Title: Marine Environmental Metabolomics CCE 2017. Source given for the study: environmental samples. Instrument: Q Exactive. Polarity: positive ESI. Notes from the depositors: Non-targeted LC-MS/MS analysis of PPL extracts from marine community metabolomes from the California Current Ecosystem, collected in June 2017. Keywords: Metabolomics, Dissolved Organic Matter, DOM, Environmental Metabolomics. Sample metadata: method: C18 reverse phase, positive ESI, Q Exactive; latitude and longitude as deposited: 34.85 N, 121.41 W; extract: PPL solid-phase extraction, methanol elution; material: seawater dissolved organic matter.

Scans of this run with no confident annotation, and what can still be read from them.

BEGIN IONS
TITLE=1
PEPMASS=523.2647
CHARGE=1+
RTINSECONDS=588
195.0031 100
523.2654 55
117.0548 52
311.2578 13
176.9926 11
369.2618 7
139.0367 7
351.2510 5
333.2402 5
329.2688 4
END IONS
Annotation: Low-mass fragments fit 117.0548 C5H9O3+.

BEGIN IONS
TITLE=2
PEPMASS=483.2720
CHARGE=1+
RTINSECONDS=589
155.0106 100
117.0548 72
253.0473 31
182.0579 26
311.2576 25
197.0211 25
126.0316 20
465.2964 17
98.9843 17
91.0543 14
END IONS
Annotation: Low-mass fragments fit 117.0548 C5H9O3+, 91.0543 C7H7+.

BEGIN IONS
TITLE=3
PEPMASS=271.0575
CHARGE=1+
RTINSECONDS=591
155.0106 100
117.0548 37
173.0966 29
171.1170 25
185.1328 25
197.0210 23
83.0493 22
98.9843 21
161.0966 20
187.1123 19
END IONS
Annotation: Low-mass fragments fit 117.0548 C5H9O3+, 83.0493 C5H7O+.
